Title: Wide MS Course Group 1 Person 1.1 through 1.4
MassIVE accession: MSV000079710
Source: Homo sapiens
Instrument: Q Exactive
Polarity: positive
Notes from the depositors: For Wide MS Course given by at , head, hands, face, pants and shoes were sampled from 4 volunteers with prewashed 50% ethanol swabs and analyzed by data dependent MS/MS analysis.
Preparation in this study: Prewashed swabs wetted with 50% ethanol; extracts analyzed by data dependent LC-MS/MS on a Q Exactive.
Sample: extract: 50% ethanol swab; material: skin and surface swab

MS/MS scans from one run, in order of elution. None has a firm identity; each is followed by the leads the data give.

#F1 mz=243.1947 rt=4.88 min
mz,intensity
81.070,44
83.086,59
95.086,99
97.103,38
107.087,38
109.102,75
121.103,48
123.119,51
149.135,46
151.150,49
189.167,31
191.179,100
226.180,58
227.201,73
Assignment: Composition C14H27O3+; not identified further. A better scan would help confirm this.

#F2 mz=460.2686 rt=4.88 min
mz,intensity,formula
107.086,5,C8H11+
119.086,100,C9H11+
120.089,11,
129.055,3,
135.080,25,C9H11O+
136.084,3,
147.065,2,
281.138,3,
415.211,5,C24H31O6+
Assignment: C26H38NO6+; most likely C26H34O6 as [M+NH4]+. No structure assigned. A better scan would help confirm this.

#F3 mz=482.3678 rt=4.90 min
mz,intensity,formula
81.071,5,C6H9+
99.081,37,C6H11O+
101.098,11,
115.076,27,C6H11O2+
117.091,16,C6H13O2+
119.086,17,C9H11+
157.122,100,C9H17O2+
158.127,5,
175.136,10,
185.156,15,
215.041,4,
215.167,10,C15H21N+•
447.353,4,
465.347,3,
Assignment: C24H52NO8+; most likely C24H48O8 as [M+NH4]+. No structure assigned. Class: Organooxygen compounds.
Possible structures for C24H48O8 [M+NH4]+ (probability): 0.18 C=CCOCC(C)OCC(C)OCC(C)OCC(C)OCC(C)OCC(C)OCC(C)O (in silico); 0.03 C=CCOC(C)COC(C)COC(C)COC(C)COC(C)COC(C)COC(C)CO (in silico); 0.79 not listed

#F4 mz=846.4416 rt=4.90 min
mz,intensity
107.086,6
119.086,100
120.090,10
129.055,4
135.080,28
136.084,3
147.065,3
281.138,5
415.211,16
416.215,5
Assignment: Fragments with one fitting formula: 119.086 C9H11+, 107.086 C8H11+.

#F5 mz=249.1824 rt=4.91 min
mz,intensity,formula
79.055,8,C6H7+
81.070,24,C6H9+
84.045,3,
87.020,4,
107.087,3,C8H11+
109.102,2,C8H13+
124.087,7,
125.092,4,
130.026,3,
133.066,2,
135.081,7,
170.056,6,
217.123,2,
249.182,100,C14H26NaO2+ precursor
Assignment: C14H26NaO2+; most likely C14H26O2 as [M+Na]+. No structure assigned. Another ion of the same compound would help confirm this.

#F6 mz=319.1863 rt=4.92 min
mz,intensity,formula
81.070,11,C6H9+
83.050,37,C5H7O+
83.086,13,C6H11+
84.045,85,C4H6NO+
86.061,28,C4H8NO+
107.086,25,C8H11+
115.039,15,C5H7O3+
122.109,36,
123.117,100,C9H15+
124.120,11,
125.096,59,C8H13O+
139.112,9,C9H15O+
140.120,14,
170.117,31,C9H16NO2+
Assignment: C14H27N2O6+; most likely C14H23NO6 as [M+NH4]+. No structure assigned. Class: Fatty Acyls. Another ion of the same compound would help confirm this.

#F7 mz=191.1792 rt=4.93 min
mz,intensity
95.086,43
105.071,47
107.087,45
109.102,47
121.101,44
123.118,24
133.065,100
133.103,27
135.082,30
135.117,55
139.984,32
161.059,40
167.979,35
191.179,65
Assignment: Ion formula probably C14H23+.

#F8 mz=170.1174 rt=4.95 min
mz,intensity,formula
81.070,43,C6H9+
83.050,38,C5H7O+
83.086,34,C6H11+
84.045,41,C4H6NO+
86.061,47,C4H8NO+
89.071,100,
96.045,16,C5H6NO+
107.086,86,C8H11+
109.101,21,C8H13+
122.109,19,
123.117,63,
125.096,39,C8H13O+
130.063,19,
170.117,39,C9H16NO2+ precursor
Assignment: C9H16NO2+; most likely C9H15NO2 as [M+H]+. No structure assigned.

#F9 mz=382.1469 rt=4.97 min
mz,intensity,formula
81.070,3,
121.063,3,
123.042,2,
123.117,4,C9H15+
213.037,100,C7H10NaO6+
214.040,10,
335.146,29,
336.150,6,
337.123,3,
382.147,24,C16H25NNaO8+ precursor
Assignment: Ion formula probably C16H25NNaO8+.

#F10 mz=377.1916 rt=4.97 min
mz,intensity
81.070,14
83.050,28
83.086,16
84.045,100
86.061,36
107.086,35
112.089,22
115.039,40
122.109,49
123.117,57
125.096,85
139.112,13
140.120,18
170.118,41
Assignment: Candidate ion formulas, none certain: C16H29N2O8+ (score 0.57, explains 92%). Top candidate: [M+H]+ of C16H28N2O8. If C16H29N2O8+: assigned ions: 170.118 C9H16NO2+, 139.112 C9H15O+, 125.096 C8H13O+, 123.117 C9H15+, 115.039 C5H7O3+, 107.086 C8H11+, 86.061 C4H8NO+, 84.045 C4H6NO+, 83.086 C6H11+, 83.050 C5H7O+, 81.070 C6H9+.

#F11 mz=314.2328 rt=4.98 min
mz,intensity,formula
81.071,2,
105.034,17,C7H5O+
109.102,2,
123.118,4,
149.060,100,C9H9O2+
150.063,10,
Assignment: Ion formula probably C17H32NO4+. The call may need more than this one scan.

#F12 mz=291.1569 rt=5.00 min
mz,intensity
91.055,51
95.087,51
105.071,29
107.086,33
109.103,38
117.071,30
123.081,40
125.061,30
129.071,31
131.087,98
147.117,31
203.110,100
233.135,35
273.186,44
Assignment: Fragments with one fitting formula: 147.117 C11H15+, 123.081 C8H11O+, 107.086 C8H11+.

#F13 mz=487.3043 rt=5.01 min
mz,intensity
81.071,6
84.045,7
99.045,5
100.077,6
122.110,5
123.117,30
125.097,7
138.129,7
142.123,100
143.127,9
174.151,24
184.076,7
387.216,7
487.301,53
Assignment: Fragments with one fitting formula: 123.117 C9H15+, 84.045 C4H6NO+.

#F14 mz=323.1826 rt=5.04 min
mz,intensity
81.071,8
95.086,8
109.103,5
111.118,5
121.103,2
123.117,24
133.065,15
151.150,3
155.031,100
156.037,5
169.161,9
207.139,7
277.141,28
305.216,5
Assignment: Neutral losses: C2H6O to 277.141. Fragments with one fitting formula: 123.117 C9H15+, 95.086 C7H11+.

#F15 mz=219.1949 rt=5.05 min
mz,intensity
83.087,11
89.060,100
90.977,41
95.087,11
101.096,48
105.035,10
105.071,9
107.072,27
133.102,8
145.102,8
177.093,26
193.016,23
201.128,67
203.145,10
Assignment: C12H27O3+; most likely C12H26O3 as [M+H]+. No structure assigned.

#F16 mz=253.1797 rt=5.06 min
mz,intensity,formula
81.071,10,
83.087,13,
95.086,26,C7H11+
109.102,27,C8H13+
121.103,13,
123.119,11,
141.054,41,C7H9O3+
149.134,10,C11H17+
179.109,12,
195.141,22,
197.084,38,
197.117,100,C11H17O3+
198.123,15,
253.180,24,C15H25O3+ precursor
Assignment: C15H25O3+; most likely C15H24O3 as [M+H]+. No structure assigned.

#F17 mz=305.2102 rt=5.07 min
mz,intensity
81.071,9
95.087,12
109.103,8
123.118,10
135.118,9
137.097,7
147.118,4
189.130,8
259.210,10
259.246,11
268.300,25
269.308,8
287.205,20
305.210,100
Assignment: No confident match or formula.

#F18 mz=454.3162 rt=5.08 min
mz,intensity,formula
81.071,5,
100.076,27,C5H10NO+
109.103,4,
138.129,11,
142.123,100,C8H16NO+
143.126,11,
156.138,44,C9H18NO+
195.138,27,C12H19O2+
196.144,5,
281.174,15,
314.195,11,
354.227,50,C19H32NO5+
355.231,12,
454.316,88,C25H44NO6+ precursor
Assignment: C25H44NO6+; most likely C25H43NO6 as [M+H]+. No structure assigned.

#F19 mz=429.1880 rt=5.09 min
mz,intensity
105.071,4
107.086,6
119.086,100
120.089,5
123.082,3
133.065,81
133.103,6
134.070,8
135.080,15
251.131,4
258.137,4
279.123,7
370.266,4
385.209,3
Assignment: Fragments with one fitting formula: 119.086 C9H11+, 107.086 C8H11+.

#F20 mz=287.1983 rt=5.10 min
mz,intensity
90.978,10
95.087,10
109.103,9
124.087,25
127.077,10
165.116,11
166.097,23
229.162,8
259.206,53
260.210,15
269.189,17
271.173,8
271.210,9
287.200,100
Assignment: Neutral losses: H2O to 269.189. Fragments with one fitting formula: 124.087 C6H10N3+.

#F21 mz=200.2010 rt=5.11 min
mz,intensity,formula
81.071,1,C6H9+
83.087,2,
88.076,13,C4H10NO+
95.087,3,
97.103,3,
100.077,2,
102.092,8,C5H12NO+
116.108,3,
128.145,2,
128.952,3,
131.976,1,
145.103,1,
146.962,1,
200.201,100,C12H26NO+ precursor
Assignment: [M+H]+ of C12H25NO; a weak lead is Dodecanamide, CCCCCCCCCCCC(N)=O or something close to it. A better scan would help confirm this.
Possible structures for C12H25NO [M+H]+ (probability): 0.70 Dodecanamide, CCCCCCCCCCCC(N)=O; 0.30 not listed

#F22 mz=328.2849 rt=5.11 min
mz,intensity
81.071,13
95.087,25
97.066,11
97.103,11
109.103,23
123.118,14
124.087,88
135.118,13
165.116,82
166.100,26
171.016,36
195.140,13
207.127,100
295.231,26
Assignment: Fragments with one fitting formula: 124.087 C6H10N3+.

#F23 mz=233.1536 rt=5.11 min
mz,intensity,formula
88.023,6,
99.988,3,
107.086,3,
117.999,3,
131.087,2,
133.103,3,
135.118,3,
159.082,4,
187.151,28,
188.154,3,
215.143,100,C15H19O+
216.146,17,
217.197,3,
233.153,57,C15H21O2+ precursor
Assignment: C15H21O2+; most likely C15H20O2 as [M+H]+. No structure assigned.

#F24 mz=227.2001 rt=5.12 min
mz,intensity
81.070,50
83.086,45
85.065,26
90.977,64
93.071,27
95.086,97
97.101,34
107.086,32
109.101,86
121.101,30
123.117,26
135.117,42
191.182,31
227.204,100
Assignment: Fragments with one fitting formula: 123.117 C9H15+, 109.101 C8H13+, 97.101 C7H13+, 95.086 C7H11+, 85.065 C5H9O+, 83.086 C6H11+, 81.070 C6H9+.

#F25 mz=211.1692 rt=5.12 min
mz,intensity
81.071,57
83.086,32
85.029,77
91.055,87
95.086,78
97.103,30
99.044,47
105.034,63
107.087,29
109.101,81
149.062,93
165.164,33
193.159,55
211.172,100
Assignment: Neutral losses: H2O to 193.159, CH2O2 to 165.164. Fragments with one fitting formula: 165.164 C12H21+, 109.101 C8H13+, 99.044 C5H7O2+, 95.086 C7H11+, 85.029 C4H5O2+, 83.086 C6H11+.

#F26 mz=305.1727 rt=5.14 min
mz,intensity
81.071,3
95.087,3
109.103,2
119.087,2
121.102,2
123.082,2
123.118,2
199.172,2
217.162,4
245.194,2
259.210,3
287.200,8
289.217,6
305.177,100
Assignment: Fragments with one fitting formula: 121.102 C9H13+.

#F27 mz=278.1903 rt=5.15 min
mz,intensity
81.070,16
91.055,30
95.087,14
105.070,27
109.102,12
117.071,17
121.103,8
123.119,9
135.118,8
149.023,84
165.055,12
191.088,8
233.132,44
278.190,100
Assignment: Composition C20H24N+; not identified further.

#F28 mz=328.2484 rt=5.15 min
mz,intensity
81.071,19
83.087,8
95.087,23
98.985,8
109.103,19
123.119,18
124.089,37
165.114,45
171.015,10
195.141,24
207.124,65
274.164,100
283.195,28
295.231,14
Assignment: Ion formula probably C18H34NO4+. Another ion of the same compound would help confirm this. Some main peaks are unassigned, so the spectrum may be mixed.

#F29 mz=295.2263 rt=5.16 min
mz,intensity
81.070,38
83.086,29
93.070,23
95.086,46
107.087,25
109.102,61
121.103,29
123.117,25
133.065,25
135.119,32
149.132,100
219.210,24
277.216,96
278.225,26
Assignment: Neutral losses: H2O to 277.216. Fragments with one fitting formula: 149.132 C11H17+, 123.117 C9H15+, 109.102 C8H13+, 95.086 C7H11+, 93.070 C7H9+, 83.086 C6H11+, 81.070 C6H9+.
